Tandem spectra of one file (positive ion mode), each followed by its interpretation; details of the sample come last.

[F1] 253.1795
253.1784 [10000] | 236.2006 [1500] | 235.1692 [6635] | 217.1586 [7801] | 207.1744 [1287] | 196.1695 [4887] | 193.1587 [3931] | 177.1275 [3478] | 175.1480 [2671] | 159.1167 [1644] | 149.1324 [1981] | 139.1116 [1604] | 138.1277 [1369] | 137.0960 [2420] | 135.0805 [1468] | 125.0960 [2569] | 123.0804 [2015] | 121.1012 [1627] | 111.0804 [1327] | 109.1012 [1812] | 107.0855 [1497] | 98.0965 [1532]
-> Losses from the precursor: H2O to 235.1692, 2 H2O to 217.1586, CH2O2 to 207.1744, C2H4O2 to 193.1587. Low-mass fragments fit 149.1324 C11H17+, 121.1012 C9H13+, 109.1012 C8H13+. Formula: undetermined. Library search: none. tR 6.9 min.

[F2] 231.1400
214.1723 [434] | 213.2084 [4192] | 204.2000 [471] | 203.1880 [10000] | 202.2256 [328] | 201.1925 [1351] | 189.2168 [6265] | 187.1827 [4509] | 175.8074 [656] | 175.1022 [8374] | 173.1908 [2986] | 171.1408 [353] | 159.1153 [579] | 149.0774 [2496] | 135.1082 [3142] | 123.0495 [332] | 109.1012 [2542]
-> Low-mass fragments fit 109.1012 C8H13+. Formula: undetermined. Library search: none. tR 7.0 min.

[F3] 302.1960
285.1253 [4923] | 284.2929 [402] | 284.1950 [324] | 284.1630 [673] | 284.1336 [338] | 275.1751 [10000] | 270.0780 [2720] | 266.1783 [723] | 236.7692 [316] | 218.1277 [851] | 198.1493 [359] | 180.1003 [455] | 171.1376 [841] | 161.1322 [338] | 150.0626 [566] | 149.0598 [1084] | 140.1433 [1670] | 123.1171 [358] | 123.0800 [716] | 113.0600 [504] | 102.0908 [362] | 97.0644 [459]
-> Losses from the precursor: C6H10O5 to 140.1433. Low-mass fragments fit 140.1433 C9H18N+, 113.0600 C6H9O2+. Formula: undetermined. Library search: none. tR 7.1 min.

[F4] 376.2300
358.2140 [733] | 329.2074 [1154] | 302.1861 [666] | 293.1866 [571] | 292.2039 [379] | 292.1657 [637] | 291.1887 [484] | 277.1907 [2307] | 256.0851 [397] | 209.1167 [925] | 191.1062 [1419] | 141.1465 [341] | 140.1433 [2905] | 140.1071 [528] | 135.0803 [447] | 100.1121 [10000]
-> Low-mass fragments fit 140.1433 C9H18N+, 140.1071 C8H14NO+, 100.1121 C6H14N+. Formula: undetermined. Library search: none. tR 6.9 min.

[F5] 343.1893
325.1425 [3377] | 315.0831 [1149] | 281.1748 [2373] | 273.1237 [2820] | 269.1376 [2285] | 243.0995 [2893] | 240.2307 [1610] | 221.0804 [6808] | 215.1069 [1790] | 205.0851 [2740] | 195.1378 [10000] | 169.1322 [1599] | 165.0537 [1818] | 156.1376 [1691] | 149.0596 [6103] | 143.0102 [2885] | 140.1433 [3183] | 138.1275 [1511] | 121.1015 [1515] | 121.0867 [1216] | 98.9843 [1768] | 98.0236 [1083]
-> Best ion formula, uncertain: C14H32O7P+. This scan alone may not settle the call. tR 7.2 min.

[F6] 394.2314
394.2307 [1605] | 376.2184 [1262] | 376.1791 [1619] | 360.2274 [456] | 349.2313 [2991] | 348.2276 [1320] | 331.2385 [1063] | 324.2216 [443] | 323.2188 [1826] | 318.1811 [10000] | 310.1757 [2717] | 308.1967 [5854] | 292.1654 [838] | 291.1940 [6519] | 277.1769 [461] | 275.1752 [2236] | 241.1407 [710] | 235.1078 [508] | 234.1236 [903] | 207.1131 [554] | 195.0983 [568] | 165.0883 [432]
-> Losses from the precursor: CH2O2 to 348.2276. Formula candidates: C20H32N3O5+ (73% of fragment height). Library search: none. tR 6.9 min.

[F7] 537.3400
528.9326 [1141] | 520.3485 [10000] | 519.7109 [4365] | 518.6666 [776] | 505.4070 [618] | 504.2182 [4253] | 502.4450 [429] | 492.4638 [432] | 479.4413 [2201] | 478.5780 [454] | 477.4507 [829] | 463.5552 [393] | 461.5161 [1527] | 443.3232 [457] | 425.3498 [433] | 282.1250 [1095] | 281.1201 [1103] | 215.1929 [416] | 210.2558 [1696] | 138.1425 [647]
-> Likely siloxane background ion. This scan alone may not settle the call. tR 6.9 min.

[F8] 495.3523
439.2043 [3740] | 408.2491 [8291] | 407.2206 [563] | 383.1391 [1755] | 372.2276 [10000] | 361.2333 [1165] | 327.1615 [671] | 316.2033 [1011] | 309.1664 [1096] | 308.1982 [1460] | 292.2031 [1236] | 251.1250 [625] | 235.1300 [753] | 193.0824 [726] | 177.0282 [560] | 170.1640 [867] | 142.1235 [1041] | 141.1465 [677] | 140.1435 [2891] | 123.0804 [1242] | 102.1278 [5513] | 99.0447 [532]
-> Low-mass fragments fit 142.1235 C8H16NO+, 140.1435 C9H18N+, 102.1278 C6H16N+. Formula: undetermined. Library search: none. tR 7.1 min.

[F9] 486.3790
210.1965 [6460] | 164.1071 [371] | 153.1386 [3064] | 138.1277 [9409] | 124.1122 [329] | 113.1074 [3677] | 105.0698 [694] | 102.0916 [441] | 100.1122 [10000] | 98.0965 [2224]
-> Low-mass fragments fit 138.1277 C9H16N+, 113.1074 C6H13N2+, 100.1122 C6H14N+. Formula candidates: C28H48N5O2+ (88% of fragment height). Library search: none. tR 7.2 min.

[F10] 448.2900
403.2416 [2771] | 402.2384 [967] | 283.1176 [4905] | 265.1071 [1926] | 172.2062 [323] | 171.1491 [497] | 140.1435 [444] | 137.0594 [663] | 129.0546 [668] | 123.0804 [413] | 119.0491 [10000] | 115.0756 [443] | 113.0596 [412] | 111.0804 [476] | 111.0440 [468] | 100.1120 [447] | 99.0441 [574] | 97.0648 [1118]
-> Low-mass fragments fit 129.0546 C6H9O3+, 99.0441 C5H7O2+, 97.0648 C6H9O+. Formula candidates: C22H42NO8+ (65% of fragment height). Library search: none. tR 7.1 min.

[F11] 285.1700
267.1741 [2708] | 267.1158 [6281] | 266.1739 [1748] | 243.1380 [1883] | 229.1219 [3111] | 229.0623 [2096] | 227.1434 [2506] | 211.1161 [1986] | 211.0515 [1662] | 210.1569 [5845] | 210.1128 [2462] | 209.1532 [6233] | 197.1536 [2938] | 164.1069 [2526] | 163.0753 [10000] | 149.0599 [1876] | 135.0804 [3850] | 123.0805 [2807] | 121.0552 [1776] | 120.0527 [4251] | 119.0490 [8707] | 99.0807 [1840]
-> Low-mass fragments fit 135.0804 C9H11O+, 123.0805 C8H11O+, 99.0807 C6H11O+. Formula: undetermined. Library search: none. tR 7.1 min.

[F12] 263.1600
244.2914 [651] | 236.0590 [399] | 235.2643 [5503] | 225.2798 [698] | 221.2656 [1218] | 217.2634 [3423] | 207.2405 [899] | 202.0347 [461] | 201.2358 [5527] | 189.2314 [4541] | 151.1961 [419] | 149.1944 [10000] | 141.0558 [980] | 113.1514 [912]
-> Best ion formula, uncertain: C11H23N2O5+. Another ion of the same compound would help confirm this. Much of the strong signal is not assigned to this ion. tR 6.9 min.

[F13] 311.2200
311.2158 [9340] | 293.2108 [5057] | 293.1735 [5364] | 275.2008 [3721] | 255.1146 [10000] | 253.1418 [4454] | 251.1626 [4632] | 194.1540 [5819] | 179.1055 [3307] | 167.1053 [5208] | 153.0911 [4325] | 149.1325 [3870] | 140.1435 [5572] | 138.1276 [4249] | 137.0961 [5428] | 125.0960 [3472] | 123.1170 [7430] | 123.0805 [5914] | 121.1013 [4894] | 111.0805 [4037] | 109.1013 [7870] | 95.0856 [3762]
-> Losses from the precursor: H2O to 293.2108, 2 H2O to 275.2008. Best ion formula, uncertain: C18H31O4+. This scan alone may not settle the call. tR 7.0 min.

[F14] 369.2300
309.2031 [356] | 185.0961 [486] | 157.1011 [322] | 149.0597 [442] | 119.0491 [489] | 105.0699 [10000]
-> Low-mass fragments fit 105.0699 C8H9+. Formula candidates: C17H37O6S+ (64% of fragment height). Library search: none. tR 7.2 min.

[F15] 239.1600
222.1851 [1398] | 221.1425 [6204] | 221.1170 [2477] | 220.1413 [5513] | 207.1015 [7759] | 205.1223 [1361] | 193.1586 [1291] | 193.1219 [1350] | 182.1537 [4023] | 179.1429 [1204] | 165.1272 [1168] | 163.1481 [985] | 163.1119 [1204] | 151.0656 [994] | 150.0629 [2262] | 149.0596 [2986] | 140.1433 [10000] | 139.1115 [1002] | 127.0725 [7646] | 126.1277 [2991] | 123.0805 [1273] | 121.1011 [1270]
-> Formula: undetermined. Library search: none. tR 6.9 min.

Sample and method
Sample origin: Homo sapiens
Acquired on: LTQ Orbitrap Velos
Time: 12 h
Material: primary human airway epithelial cells
Method: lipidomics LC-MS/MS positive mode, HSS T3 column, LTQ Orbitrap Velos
Treatment: icMERS-CoV infection
Dataset: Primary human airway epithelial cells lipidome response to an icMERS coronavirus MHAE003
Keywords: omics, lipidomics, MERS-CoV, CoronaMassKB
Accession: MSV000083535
